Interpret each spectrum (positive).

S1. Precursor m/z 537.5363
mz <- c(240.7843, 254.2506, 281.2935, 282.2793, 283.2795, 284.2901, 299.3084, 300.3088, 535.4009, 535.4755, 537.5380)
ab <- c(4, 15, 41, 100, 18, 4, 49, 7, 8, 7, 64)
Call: [M+H]+ of C34H68N2O2; a weak lead is N-[2-(hexadecanoylamino)ethyl]hexadecanamide, CCCCCCCCCCCCCCCC(=O)NCCNC(=O)CCCCCCCCCCCCCCC or something close to it. Likely class: Fatty Acyls. A better scan would help confirm this. Confidence 0.63. Eluted at 6.0 min.
Structure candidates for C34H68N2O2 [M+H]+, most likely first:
N-[2-(hexadecanoylamino)ethyl]hexadecanamide, CCCCCCCCCCCCCCCC(=O)NCCNC(=O)CCCCCCCCCCCCCCC: 0.63
other: 0.37

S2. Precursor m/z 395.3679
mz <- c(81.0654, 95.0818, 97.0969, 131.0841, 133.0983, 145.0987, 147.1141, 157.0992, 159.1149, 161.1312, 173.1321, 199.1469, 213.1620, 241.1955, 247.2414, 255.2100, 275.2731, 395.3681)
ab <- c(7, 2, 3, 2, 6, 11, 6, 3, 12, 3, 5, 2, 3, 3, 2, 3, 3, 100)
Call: Peaks explained: 241.1955 C18H25+, 173.1321 C13H17+, 159.1149 C12H15+. Ion formula probably C29H47+. Likely class: Steroids and steroid derivatives. Confidence 0.88. Eluted at 6.0 min.
Structure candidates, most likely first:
Ikshusterol, CCC(CCC(C)C1CCC2C3C(O)C=C4CC(O)CCC4(C)C3CCC12C)C(C)C as [M+H-2H2O]+: 0.19
Stigmast-4-ene-3,6-diol, CCC(CCC(C)C1CCC2C3CC(O)C4=CC(O)CCC4(C)C3CCC12C)C(C)C as [M+H-2H2O]+: 0.04
CCC(CCC(C)C1CCC2C3C=CC4=CC=CCC4(C)C3CCC12C)C(C)C as [M+H]+: 0.04
other: 0.73

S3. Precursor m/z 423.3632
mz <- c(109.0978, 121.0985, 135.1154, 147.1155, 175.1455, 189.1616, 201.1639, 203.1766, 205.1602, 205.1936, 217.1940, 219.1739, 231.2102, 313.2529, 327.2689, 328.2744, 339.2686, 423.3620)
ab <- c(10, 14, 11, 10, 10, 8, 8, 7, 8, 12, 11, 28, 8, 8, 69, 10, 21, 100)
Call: Fragments: 327.2689 C23H35O+, 219.1739 C15H23O+. C30H47O+; most likely C30H46O as [M+H]+. No structure assigned. Confidence 0.84. Eluted at 6.0 min.

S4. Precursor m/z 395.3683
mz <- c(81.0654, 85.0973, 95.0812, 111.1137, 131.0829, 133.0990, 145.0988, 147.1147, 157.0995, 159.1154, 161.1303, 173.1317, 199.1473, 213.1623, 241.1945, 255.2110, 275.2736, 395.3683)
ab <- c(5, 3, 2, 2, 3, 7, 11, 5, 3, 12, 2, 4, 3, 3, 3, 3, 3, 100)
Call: Peaks explained: 159.1154 C12H15+, 133.0990 C10H13+. Ion formula probably C29H47+. Likely class: Steroids and steroid derivatives. Confidence 0.88. Eluted at 6.0 min.
Structure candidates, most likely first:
Ikshusterol, CCC(CCC(C)C1CCC2C3C(O)C=C4CC(O)CCC4(C)C3CCC12C)C(C)C as [M+H-2H2O]+: 0.19
Stigmast-4-ene-3,6-diol, CCC(CCC(C)C1CCC2C3CC(O)C4=CC(O)CCC4(C)C3CCC12C)C(C)C as [M+H-2H2O]+: 0.04
CCC(CCC(C)C1CCC2C3C=CC4=CC=CCC4(C)C3CCC12C)C(C)C as [M+H]+: 0.04
other: 0.73

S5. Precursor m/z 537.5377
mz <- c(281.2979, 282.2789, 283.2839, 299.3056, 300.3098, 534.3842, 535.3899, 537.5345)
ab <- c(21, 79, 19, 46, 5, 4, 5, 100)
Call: Assigned ions: 299.3056 C18H39N2O+, 282.2789 C18H36NO+. [M+H]+ of C34H68N2O2; a weak lead is N-[2-(hexadecanoylamino)ethyl]hexadecanamide, CCCCCCCCCCCCCCCC(=O)NCCNC(=O)CCCCCCCCCCCCCCC or something close to it. Likely class: Fatty Acyls. Confidence 0.66. Eluted at 6.0 min.
Structure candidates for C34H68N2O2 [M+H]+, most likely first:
N-[2-(hexadecanoylamino)ethyl]hexadecanamide, CCCCCCCCCCCCCCCC(=O)NCCNC(=O)CCCCCCCCCCCCCCC: 0.66
other: 0.34

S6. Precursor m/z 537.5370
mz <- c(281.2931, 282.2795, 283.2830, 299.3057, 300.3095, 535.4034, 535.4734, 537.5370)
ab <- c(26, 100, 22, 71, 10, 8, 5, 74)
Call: [M+H]+ of C34H68N2O2; a weak lead is N-[2-(hexadecanoylamino)ethyl]hexadecanamide, CCCCCCCCCCCCCCCC(=O)NCCNC(=O)CCCCCCCCCCCCCCC or something close to it. Likely class: Fatty Acyls. Confidence 0.66. Eluted at 6.0 min.
Structure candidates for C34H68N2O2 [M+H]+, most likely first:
N-[2-(hexadecanoylamino)ethyl]hexadecanamide, CCCCCCCCCCCCCCCC(=O)NCCNC(=O)CCCCCCCCCCCCCCC: 0.66
other: 0.34

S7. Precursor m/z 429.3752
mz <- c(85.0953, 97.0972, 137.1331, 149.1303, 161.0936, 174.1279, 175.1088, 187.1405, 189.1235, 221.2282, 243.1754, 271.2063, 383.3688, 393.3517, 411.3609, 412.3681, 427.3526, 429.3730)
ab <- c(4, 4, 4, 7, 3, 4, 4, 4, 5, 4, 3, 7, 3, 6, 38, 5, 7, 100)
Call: Losses from the precursor: H2O to 411.3609, 2 H2O to 393.3517. Main product ions: 411.3609 C29H47O+, 149.1303 C11H17+. Ion formula probably C29H49O2+. Confidence 0.59. Eluted at 6.1 min.

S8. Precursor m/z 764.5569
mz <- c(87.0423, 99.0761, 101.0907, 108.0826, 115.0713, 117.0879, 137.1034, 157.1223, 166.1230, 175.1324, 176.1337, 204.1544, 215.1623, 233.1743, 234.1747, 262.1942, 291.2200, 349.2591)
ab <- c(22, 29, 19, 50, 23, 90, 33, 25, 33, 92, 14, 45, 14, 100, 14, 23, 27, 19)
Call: Tentatively the lipid HexCer 36:2;O3 (C42H79NO9, [M+Na]+). This ion alone may not settle the call. Confidence 0.67. Eluted at 6.2 min.

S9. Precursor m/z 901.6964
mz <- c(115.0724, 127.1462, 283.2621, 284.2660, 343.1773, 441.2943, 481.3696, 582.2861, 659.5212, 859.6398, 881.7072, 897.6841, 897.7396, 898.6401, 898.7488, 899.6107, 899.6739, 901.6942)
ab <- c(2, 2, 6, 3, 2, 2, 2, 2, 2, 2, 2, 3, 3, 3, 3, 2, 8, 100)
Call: Losses from the precursor: C3H6 to 859.6398. By mass alone: 127.1462 C9H19+. No confident formula. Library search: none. Eluted at 6.2 min.

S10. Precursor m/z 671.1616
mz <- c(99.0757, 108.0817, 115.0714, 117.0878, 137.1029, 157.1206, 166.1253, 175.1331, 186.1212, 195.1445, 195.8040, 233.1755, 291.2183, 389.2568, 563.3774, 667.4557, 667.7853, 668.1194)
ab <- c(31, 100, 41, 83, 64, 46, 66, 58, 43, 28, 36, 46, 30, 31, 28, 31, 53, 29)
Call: By mass alone: 108.0817 C7H10N+. No confident formula. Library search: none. Eluted at 6.2 min.

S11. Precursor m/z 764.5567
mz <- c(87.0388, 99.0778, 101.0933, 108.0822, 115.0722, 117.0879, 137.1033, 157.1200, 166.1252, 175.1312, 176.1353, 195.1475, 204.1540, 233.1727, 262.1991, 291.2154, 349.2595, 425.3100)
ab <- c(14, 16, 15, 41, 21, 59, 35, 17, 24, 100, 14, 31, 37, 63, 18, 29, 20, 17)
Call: Ion formula probably C42H79NNaO9+. This ion alone may not settle the call. Eluted at 6.2 min.

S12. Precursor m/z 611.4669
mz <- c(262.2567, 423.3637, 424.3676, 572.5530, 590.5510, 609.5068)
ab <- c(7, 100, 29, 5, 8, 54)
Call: C39H63O5+; most likely C39H62O5 as [M+H]+. No structure assigned. Likely class: Prenol lipids. A better scan would help confirm this. Confidence 0.81. Eluted at 6.2 min.

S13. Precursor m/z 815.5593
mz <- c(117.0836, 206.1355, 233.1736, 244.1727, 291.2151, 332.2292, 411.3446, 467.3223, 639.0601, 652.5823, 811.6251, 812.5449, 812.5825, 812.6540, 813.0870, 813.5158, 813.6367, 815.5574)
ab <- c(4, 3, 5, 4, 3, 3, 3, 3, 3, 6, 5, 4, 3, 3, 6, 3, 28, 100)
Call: Ion formula probably C46H81NaO8P+. This ion alone may not settle the call. Eluted at 6.4 min.

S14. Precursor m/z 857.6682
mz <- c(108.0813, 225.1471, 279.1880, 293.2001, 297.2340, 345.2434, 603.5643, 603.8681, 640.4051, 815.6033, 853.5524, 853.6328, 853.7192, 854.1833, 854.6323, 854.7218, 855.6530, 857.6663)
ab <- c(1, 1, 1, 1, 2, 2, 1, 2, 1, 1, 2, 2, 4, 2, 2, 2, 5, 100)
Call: By mass alone: 108.0813 C7H10N+. No confident formula. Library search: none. Eluted at 6.4 min.

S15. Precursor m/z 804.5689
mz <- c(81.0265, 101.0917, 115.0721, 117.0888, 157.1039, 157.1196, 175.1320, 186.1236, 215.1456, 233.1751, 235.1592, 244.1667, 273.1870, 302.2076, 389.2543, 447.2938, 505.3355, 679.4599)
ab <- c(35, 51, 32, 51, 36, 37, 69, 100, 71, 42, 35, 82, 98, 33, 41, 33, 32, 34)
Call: Ion formula probably C45H79N3O7P+. This ion alone may not settle the call. Confidence 0.51. Eluted at 6.4 min.

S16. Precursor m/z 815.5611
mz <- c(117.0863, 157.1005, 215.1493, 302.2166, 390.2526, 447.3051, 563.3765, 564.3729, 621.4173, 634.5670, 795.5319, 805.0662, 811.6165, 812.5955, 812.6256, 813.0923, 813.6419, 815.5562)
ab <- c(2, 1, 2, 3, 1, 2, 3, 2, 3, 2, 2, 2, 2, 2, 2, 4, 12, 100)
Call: Ion formula probably C46H81NaO8P+. This ion alone may not settle the call. Eluted at 6.4 min.

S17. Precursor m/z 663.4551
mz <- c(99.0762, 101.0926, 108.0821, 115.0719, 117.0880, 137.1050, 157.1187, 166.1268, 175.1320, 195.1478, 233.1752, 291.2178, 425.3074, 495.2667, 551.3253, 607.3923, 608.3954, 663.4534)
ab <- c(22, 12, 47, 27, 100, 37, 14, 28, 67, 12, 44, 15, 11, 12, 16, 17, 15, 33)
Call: Losses from the precursor: C4H8 to 607.3923. The ion is C42H64O4P+. A better scan would help confirm this. Some main peaks are unassigned, so the spectrum may be mixed. Eluted at 6.4 min.

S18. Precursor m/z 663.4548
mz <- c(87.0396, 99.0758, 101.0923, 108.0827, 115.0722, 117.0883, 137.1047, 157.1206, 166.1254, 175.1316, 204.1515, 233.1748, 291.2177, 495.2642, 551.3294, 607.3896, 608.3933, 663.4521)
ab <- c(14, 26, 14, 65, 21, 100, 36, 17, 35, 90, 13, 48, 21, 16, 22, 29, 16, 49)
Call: Losses from the precursor: C4H8 to 607.3896. The ion is C42H64O4P+. A better scan would help confirm this. Some main peaks are unassigned, so the spectrum may be mixed. Eluted at 6.4 min.

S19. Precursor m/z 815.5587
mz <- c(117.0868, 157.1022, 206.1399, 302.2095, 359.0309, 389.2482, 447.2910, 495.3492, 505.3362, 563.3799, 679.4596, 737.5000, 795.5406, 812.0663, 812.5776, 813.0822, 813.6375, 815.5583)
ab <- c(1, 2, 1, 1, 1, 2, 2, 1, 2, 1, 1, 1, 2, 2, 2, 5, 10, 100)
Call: Ion formula probably C46H81NaO8P+. This ion alone may not settle the call. Eluted at 6.4 min.

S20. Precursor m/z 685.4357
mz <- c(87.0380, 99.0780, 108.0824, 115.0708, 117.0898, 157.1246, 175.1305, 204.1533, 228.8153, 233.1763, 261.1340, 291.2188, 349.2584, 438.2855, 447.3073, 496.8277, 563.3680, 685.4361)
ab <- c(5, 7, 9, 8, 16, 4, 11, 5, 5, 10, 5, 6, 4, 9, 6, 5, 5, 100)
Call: The ion is C42H63NaO4P+. This ion alone may not settle the call. Eluted at 6.4 min.

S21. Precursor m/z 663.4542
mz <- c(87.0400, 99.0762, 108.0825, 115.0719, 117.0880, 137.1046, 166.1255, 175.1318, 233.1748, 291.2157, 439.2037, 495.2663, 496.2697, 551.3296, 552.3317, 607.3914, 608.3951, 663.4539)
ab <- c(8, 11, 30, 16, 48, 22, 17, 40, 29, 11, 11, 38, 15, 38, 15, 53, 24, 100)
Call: Losses from the precursor: C4H8 to 607.3914. The ion is C42H64O4P+. A better scan would help confirm this. Eluted at 6.4 min.

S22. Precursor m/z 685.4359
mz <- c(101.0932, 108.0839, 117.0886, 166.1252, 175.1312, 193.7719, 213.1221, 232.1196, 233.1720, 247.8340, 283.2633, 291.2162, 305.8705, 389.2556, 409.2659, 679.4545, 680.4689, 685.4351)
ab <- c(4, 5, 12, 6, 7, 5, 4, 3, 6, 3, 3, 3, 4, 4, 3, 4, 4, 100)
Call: The ion is C42H63NaO4P+. This ion alone may not settle the call. Eluted at 6.4 min.

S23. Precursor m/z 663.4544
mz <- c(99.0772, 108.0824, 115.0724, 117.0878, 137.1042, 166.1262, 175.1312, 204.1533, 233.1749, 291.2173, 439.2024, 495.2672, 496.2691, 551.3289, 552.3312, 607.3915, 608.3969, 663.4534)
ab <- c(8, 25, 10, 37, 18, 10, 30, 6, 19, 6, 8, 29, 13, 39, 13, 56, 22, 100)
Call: Losses from the precursor: C4H8 to 607.3915. [M+H]+ of C42H63O4P; a weak lead is Tris(2,4-di-tert-butylphenyl)phosphate, CC(C)(C)c1ccc(OP(=O)(Oc2ccc(C(C)(C)C)cc2C(C)(C)C)Oc2ccc(C(C)(C)C)cc2C(C)(C)C)c(C(C)(C)C)c1 or something close to it. A better scan would help confirm this. Confidence 0.54. Eluted at 6.4 min.
Structure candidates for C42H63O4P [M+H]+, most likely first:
Tris(2,4-di-tert-butylphenyl)phosphate, CC(C)(C)c1ccc(OP(=O)(Oc2ccc(C(C)(C)C)cc2C(C)(C)C)Oc2ccc(C(C)(C)C)cc2C(C)(C)C)c(C(C)(C)C)c1: 0.46
tris(2,6-ditert-butylphenyl) phosphate, CC(C)(C)c1cccc(C(C)(C)C)c1OP(=O)(Oc1c(C(C)(C)C)cccc1C(C)(C)C)Oc1c(C(C)(C)C)cccc1C(C)(C)C: 0.05
other: 0.49

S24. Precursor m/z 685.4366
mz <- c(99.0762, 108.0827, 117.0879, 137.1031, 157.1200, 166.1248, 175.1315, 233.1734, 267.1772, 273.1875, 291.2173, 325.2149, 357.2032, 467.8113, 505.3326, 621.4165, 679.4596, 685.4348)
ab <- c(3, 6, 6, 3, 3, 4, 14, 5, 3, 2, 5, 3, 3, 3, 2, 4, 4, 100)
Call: Losses from the precursor: CH2O2 + H2O to 621.4165. The ion is C42H63NaO4P+. This ion alone may not settle the call. Eluted at 6.4 min.

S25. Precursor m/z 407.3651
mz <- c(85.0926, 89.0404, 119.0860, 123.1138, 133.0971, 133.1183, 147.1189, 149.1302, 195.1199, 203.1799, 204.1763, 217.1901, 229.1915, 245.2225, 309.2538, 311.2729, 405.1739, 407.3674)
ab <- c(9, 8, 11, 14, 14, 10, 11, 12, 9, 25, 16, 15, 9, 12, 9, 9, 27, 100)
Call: The ion is C30H47+. A better scan would help confirm this. Eluted at 6.4 min.

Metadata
Organism: Homo sapiens
Instrument: maXis
Clinical group: healthy
Material: skin
Study: DrugMetabolism
Keywords: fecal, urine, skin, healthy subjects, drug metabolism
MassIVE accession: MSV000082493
